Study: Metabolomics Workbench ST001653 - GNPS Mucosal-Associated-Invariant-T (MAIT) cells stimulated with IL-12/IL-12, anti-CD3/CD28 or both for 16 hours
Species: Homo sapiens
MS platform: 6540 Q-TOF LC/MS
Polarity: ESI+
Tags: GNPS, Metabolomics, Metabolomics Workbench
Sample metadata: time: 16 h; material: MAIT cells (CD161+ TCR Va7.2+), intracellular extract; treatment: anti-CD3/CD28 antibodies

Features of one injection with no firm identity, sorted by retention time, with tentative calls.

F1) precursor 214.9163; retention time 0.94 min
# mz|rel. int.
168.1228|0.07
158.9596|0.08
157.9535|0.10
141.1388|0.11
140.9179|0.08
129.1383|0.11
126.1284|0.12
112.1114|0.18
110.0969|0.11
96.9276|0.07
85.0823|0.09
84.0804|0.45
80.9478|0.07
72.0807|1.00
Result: Not annotated.

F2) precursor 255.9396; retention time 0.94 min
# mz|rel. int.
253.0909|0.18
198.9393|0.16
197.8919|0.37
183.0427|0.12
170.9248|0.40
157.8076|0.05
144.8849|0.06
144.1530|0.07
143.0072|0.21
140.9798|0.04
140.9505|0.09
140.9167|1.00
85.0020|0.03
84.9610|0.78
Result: Reads as inorganic or metal-containing ion.

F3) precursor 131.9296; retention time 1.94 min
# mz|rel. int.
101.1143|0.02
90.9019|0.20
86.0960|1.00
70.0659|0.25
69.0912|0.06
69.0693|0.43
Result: No confident match or formula.

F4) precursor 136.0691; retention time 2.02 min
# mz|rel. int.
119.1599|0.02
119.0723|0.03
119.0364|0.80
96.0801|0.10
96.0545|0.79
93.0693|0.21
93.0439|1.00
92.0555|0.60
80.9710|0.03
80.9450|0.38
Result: No confident match or formula.

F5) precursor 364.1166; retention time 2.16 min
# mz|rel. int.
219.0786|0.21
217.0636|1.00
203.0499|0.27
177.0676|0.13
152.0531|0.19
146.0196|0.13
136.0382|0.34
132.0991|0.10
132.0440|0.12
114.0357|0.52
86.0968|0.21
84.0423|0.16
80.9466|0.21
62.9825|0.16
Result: Small ions: 86.0968 C5H12N+.

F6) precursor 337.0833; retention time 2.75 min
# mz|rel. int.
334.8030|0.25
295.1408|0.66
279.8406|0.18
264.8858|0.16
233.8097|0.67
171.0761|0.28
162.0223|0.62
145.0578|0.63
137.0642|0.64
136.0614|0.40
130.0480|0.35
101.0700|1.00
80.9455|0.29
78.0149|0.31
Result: Small ions: 171.0761 C7H11N2O3+, 101.0700 C4H9N2O+.

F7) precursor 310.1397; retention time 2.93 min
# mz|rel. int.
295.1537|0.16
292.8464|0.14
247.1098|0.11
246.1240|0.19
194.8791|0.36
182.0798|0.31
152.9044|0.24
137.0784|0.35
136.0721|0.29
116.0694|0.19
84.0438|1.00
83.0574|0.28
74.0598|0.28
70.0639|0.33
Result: Ion C14H20N3O5+, likely [M+H]+ of C14H19N3O5; structure open.

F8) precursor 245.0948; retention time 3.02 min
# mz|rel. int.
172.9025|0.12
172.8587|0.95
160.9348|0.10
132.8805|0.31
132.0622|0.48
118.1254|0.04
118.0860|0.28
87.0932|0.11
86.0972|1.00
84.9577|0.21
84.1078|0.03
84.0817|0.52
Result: Small ions: 118.0860 C5H12NO2+, 86.0972 C5H12N+.

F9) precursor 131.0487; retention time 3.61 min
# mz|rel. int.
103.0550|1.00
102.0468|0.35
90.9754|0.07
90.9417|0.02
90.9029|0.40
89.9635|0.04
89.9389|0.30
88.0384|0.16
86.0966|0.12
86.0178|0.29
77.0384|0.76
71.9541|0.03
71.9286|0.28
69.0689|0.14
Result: Small ions: 103.0550 C8H7+, 77.0384 C6H5+, 69.0689 C5H9+.

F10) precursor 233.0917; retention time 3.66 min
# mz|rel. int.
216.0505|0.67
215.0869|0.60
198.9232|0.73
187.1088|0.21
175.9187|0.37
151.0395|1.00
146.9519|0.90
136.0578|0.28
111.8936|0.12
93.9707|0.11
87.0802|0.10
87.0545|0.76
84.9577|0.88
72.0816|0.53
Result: Best ion formula, uncertain: C12H13N2O3+. Some main peaks are unassigned, so the spectrum may be mixed.

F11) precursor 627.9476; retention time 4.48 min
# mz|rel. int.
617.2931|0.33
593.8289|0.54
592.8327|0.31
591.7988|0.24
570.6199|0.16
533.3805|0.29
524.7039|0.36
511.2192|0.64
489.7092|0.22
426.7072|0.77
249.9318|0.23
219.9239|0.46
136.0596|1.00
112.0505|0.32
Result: Reads as inorganic or metal-containing ion.

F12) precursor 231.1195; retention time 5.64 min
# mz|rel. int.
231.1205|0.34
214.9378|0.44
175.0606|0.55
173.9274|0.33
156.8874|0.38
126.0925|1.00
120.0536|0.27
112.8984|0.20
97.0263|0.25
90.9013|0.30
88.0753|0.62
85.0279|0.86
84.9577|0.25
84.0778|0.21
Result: Small ions: 88.0753 C4H10NO+.

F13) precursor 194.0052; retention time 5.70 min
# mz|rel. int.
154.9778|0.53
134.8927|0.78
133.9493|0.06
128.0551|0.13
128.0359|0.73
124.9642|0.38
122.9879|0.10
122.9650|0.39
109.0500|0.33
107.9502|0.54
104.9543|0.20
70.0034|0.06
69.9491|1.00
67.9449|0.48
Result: Reads as inorganic or metal-containing ion.

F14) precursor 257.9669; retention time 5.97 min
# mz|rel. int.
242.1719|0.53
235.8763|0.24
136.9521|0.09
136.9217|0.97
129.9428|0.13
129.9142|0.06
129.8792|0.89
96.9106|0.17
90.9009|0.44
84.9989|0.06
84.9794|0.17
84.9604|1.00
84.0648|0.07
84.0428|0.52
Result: Reads as inorganic or metal-containing ion.

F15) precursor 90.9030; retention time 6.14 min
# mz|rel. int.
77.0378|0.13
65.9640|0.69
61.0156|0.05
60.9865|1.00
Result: Reads as inorganic or metal-containing ion.

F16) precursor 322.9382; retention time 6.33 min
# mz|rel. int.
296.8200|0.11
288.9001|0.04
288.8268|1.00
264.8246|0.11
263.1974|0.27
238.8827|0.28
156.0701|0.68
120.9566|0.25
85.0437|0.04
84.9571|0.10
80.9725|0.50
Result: Reads as inorganic or metal-containing ion.

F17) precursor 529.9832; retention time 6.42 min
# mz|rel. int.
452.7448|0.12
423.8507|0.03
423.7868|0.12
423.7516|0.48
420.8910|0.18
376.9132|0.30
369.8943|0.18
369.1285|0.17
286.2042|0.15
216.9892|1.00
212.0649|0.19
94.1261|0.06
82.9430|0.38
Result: Best ion formula, uncertain: C10H16N5NaO13P3+. Another ion of the same compound would help confirm this.

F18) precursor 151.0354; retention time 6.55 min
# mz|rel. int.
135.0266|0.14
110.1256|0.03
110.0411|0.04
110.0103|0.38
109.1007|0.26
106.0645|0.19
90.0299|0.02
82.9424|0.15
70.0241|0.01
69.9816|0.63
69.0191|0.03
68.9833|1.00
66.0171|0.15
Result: No annotation.

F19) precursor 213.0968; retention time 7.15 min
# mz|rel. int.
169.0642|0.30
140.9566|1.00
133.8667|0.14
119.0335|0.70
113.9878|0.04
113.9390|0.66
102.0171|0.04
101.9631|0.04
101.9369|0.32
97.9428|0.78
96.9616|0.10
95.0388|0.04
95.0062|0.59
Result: Best ion formula, uncertain: C7H17O7+. Some main peaks are unassigned, so the spectrum may be mixed.

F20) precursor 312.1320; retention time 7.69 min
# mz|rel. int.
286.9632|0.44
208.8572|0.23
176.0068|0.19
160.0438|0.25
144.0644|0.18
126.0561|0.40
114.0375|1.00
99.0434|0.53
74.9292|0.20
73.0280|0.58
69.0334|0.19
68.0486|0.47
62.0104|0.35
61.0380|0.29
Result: Small ions: 73.0280 C3H5O2+, 68.0486 C4H6N+.

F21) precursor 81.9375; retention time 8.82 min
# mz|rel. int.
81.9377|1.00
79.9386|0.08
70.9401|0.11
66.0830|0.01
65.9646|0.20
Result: Reads as inorganic or metal-containing ion.

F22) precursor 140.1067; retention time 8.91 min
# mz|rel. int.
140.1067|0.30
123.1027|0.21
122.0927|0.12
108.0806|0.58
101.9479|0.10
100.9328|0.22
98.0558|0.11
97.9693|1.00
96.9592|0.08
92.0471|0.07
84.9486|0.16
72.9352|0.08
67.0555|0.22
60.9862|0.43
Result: Best ion formula, uncertain: C8H14NO+. Some main peaks are unassigned, so the spectrum may be mixed.

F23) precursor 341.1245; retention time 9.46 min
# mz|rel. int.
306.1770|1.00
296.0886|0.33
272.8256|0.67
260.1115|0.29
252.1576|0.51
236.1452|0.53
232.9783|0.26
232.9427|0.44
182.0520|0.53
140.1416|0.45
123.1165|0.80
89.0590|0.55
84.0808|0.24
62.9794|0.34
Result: Small ions: 123.1165 C9H15+, 89.0590 C4H9O2+, 84.0808 C5H10N+.

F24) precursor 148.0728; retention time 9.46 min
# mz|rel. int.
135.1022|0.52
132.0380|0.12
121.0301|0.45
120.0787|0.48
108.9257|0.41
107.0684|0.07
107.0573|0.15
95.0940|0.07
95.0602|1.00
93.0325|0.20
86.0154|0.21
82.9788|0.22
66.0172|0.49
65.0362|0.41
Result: Losses from the precursor: CO to 120.0787. Small ions: 95.0602 C5H7N2+.

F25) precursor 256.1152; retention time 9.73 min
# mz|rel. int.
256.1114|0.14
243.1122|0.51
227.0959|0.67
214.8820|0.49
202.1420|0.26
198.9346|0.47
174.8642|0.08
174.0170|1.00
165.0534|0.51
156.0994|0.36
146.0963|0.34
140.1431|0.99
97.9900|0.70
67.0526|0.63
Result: Small ions: 146.0963 C10H12N+.

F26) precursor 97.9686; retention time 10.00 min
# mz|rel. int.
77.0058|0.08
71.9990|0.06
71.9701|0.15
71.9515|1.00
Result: Reads as inorganic or metal-containing ion.

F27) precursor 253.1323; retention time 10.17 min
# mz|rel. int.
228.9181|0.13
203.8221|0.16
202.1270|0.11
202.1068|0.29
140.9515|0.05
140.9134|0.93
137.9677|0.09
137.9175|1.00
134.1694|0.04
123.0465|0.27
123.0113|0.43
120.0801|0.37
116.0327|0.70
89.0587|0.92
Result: Small ions: 120.0801 C8H10N+, 89.0587 C4H9O2+.

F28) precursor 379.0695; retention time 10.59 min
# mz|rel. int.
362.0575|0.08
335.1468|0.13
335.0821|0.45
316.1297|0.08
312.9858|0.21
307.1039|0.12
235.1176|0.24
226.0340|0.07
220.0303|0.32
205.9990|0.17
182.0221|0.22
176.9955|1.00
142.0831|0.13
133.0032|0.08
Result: Formula candidates: C15H15N4O6S+ 0.08.

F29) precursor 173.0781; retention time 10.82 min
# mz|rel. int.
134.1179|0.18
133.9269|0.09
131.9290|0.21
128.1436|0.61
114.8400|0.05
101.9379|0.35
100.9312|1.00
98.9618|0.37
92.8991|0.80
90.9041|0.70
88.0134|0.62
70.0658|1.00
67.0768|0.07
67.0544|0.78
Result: Not annotated.
